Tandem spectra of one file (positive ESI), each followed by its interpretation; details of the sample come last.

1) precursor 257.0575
strong (>30%): 131.0856 [C10H11+] 159.0806 [C11H11O+ (H3PO4 lost)]
medium (5-30%): 91.0542 [C7H7+] 117.0701 [C9H9+] 131.0492 [C9H7O+] 132.0889 141.0699 [C11H9+] 144.0570 [C10H8O+•] 160.0838 163.0755 [C10H11O2+ (CH3O3P lost)]
Call: Best ion formula, uncertain: C11H14O5P+. Retention 4.2 min.

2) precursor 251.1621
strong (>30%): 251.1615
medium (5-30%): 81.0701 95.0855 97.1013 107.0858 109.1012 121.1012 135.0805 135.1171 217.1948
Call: By mass alone: 109.1012 C8H13+, 97.1013 C7H13+, 95.0855 C7H11+, 81.0701 C6H9+. Retention 4.0 min.

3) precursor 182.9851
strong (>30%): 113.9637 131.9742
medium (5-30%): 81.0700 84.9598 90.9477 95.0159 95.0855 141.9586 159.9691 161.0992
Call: Reads as inorganic or metal-containing ion. Retention 3.6 min.

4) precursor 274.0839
strong (>30%): 131.0856 [C10H11+] 159.0806
medium (5-30%): 91.0552 [C7H7+] 131.0492 [C9H7O+] 141.0697 [C11H9+] 144.0569 160.0839 200.1283 257.0573 [C11H14O5P+ (NH3 lost)]
weak (<5%): 258.0610
Call: Best ion formula, uncertain: C11H17NO5P+. Retention 4.2 min.

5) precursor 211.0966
strong (>30%): 105.0335 [C7H5O+ benzoyl] 149.0597 [C9H9O2+ (C2H6O2 lost)]
medium (5-30%): 106.0368 150.0631
weak (<5%): 86.0965 95.0855 [C7H11+] 107.0855 135.0803 [C9H11O+ (C2H4O3 lost)]
Call: [M+H]+ of C11H14O4, probably 2-(2-Hydroxyethoxy)ethyl benzoate, O=C(OCCOCCO)c1ccccc1. Likely class: Benzene and substituted derivatives. Retention 3.5 min.
Structure candidates for C11H14O4 [M+H]+, most likely first: 0.75 2-(2-Hydroxyethoxy)ethyl benzoate, O=C(OCCOCCO)c1ccccc1; 0.25 other

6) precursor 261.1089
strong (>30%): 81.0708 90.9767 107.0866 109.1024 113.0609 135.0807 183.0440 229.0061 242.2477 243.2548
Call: By mass alone: 135.0807 C9H11O+, 81.0708 C6H9+. Retention 4.5 min.

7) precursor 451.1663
strong (>30%): 83.0493 [C5H7O+] 165.0312 [C5H10O4P+] 175.0155 [C6H8O4P+] 331.1302 377.0917 [C15H23O7P2+ (C4H10O lost)] 395.1021 [C15H25O8P2+ (C4H8 lost)]
medium (5-30%): 117.0100 275.0674 332.1333 451.1726
Call: Best ion formula, uncertain: C19H33O8P2+. Retention 4.5 min.

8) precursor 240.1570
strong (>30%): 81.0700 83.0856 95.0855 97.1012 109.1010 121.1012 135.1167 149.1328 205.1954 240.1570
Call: By mass alone: 97.1012 C7H13+, 83.0856 C6H11+. Candidate ion formulas, none certain: C11H23NNaO3+ (score 0.12, explains 83%). Retention 3.6 min.

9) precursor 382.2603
strong (>30%): 88.0758 [C4H10NO+] 382.2595 [precursor]
medium (5-30%): 81.0708 [C6H9+] 85.0292 [C4H5O2+] 102.0923 [C5H12NO+] 123.1169 143.0957 202.1077 [C9H16NO4+] 221.1204 321.2100
Call: Best ion formula, uncertain: C21H36NO5+. Retention 4.4 min.

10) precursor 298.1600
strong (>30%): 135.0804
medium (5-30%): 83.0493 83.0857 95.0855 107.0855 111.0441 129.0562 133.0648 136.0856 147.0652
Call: By mass alone: 111.0441 C6H7O2+, 107.0855 C8H11+, 95.0855 C7H11+, 83.0857 C6H11+, 83.0493 C5H7O+. Retention 3.7 min.

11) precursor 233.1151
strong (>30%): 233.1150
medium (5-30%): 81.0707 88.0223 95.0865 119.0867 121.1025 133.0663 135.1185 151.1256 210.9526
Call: Best ion formula, uncertain: C12H18NaO3+. Retention 3.8 min.

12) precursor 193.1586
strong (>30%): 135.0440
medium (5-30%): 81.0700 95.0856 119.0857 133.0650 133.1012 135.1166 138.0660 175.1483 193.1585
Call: Composition C13H21O+; not identified further. Possibly formed in the source. Much of the strong signal is not assigned to this ion. Retention 4.5 min.

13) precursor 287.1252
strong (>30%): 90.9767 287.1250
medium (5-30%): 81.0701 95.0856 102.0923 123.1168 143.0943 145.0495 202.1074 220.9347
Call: By mass alone: 95.0856 C7H11+, 81.0701 C6H9+. Retention 4.0 min.

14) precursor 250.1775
strong (>30%): 232.0755 250.1777 [precursor]
medium (5-30%): 81.0700 [C6H9+] 95.0855 [C7H11+] 104.1078 [C5H14NO+] 107.0865 [C8H11+] 109.1012 [C8H13+] 121.1010 133.0650 219.1752
Call: Composition C13H25NNaO2+; not identified further. Another ion of the same compound would help confirm this. Retention 4.2 min.

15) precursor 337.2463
strong (>30%): 126.0526 [C4H9NNaO2+] 212.2010 [C13H26NO+] 234.1829 [C13H25NNaO+] 279.2403 [C15H32N2NaO+ (C2H2O2 lost)] 337.2459 [precursor]
medium (5-30%): 123.1168 202.1072 235.1865 280.2437
weak (<5%): 213.2047
Call: [M+Na]+ of C17H34N2O3, probably 2-[3-(decanoylamino)propyl-dimethylazaniumyl]acetate, CCCCCCCCCC(=O)NCCC[N+](C)(C)CC(=O)[O-]. Retention 4.1 min.
Structure candidates for C17H34N2O3 [M+Na]+, most likely first: 0.70 2-[3-(decanoylamino)propyl-dimethylazaniumyl]acetate, CCCCCCCCCC(=O)NCCC[N+](C)(C)CC(=O)[O-]; 0.30 other

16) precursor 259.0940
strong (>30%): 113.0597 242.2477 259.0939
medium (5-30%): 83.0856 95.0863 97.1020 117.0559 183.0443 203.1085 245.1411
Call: Best ion formula, uncertain: C13H16NaO4+. Retention 4.5 min.

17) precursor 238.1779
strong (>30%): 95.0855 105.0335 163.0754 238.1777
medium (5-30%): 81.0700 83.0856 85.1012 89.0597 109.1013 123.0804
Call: Composition C12H25NNaO2+; not identified further. Another ion of the same compound would help confirm this. Retention 4.0 min.

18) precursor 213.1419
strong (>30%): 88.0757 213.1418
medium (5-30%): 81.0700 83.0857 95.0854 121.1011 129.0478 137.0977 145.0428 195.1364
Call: By mass alone: 95.0854 C7H11+, 83.0857 C6H11+, 81.0700 C6H9+. Retention 3.7 min.

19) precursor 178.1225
strong (>30%): 119.0491 [C8H7O+ (C3H9N lost)] 161.0598 178.1226 [precursor]
medium (5-30%): 91.0542 [C7H7+ (C4H9NO lost)] 105.0335 [C7H5O+ (C4H11N lost)] 133.0647 [C9H9O+ (C2H7N lost)]
weak (<5%): 88.0216 116.0020 120.0539 150.0552
Call: Composition C11H16NO+; not identified further. Retention 4.3 min.

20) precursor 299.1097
strong (>30%): 135.0805 [C9H11O+] 299.1097 [precursor]
medium (5-30%): 81.0700 [C6H9+] 83.0858 [C6H11+] 95.0857 [C7H11+] 97.1012 [C7H13+] 107.0856 [C8H11+] 111.0453 123.1167 129.0544 [C6H9O3+]
Call: Ion C12H20NaO7+, likely [M+Na]+ of C12H20O7; structure open. A better scan would help confirm this. Retention 4.0 min.
Structure candidates for C12H20O7 [M+Na]+, most likely first: 0.35 3R-[3R-(3R-Hydroxybutyryloxy)-butyryloxy)buteric acid, CC(O)CC(=O)OC(C)CC(=O)OC(C)CC(=O)O; 0.65 other

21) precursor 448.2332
strong (>30%): 119.0855 [C9H11+] 135.0803 [C9H11O+]
medium (5-30%): 107.0856 [C8H11+] 117.0698 [C9H9+] 120.0889 129.0544 [C6H9O3+] 133.0647 [C9H9O+] 151.0774 337.0227 393.0861
Call: Best ion formula, uncertain: C24H34NO7+. Retention 4.4 min.

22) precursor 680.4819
strong (>30%): 383.1406 [C22H24O4P+] 439.2028 [C26H32O4P+] 495.2657 [C30H40O4P+] 496.2697 551.3280 [C34H48O4P+] 607.3906 [C38H56O4P+ (C4H11N lost)] 663.4534 [C42H64O4P+ (NH3 lost)]
medium (5-30%): 440.2052 608.3911 664.4608 [C42H65O4P+•]
Call: [M+NH4]+ of C42H63O4P, probably Tris(2,4-di-tert-butylphenyl)phosphate, CC(C)(C)c1ccc(OP(=O)(Oc2ccc(C(C)(C)C)cc2C(C)(C)C)Oc2ccc(C(C)(C)C)cc2C(C)(C)C)c(C(C)(C)C)c1. Likely class: Organic phosphoric acids and derivatives. Retention 4.1 min.
Structure candidates for C42H63O4P [M+NH4]+, most likely first: 0.85 Tris(2,4-di-tert-butylphenyl)phosphate, CC(C)(C)c1ccc(OP(=O)(Oc2ccc(C(C)(C)C)cc2C(C)(C)C)Oc2ccc(C(C)(C)C)cc2C(C)(C)C)c(C(C)(C)C)c1; 0.15 other

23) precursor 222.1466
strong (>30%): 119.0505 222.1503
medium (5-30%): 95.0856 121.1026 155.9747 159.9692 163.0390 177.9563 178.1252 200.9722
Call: By mass alone: 95.0856 C7H11+. Retention 3.6 min.

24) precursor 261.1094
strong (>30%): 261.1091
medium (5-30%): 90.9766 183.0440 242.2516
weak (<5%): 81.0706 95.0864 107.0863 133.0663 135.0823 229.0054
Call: Best ion formula, uncertain: C13H18NaO4+. Another ion of the same compound would help confirm this. Retention 3.9 min.

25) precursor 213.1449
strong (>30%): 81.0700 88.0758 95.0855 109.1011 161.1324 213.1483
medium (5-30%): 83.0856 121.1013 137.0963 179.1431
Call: Not annotated. Retention 3.9 min.

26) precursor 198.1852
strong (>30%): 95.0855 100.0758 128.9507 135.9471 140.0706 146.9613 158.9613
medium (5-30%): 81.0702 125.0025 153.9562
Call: Composition C12H24NO+; not identified further. Another ion of the same compound would help confirm this. Much of the strong signal is not assigned to this ion. Retention 4.2 min.

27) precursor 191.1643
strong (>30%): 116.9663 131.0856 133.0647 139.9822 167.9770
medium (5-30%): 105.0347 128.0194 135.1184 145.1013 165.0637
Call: Best ion formula, uncertain: C10H23O3+. The call may need more than this one scan. Much of the strong signal is not assigned to this ion. Retention 3.9 min.

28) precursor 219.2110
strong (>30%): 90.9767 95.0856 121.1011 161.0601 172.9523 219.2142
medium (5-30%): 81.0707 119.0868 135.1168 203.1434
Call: Best ion formula, uncertain: C16H27+. Retention 3.6 min.

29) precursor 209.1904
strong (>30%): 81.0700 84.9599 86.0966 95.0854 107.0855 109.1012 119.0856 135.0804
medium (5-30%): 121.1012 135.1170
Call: By mass alone: 109.1012 C8H13+, 107.0855 C8H11+, 95.0854 C7H11+, 81.0700 C6H9+. Retention 3.7 min.

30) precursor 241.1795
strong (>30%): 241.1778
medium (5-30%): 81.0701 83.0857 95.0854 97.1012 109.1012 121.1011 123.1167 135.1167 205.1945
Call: By mass alone: 109.1012 C8H13+, 97.1012 C7H13+, 95.0854 C7H11+, 83.0857 C6H11+, 81.0701 C6H9+. Retention 3.7 min.

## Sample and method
The study covers: Homo sapiens, Propionibacterium acnes
MS platform: Q Exactive
Preparation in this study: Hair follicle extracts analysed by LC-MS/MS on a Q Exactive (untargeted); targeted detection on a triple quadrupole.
Dataset: hair follicles propimycin detection
Tags: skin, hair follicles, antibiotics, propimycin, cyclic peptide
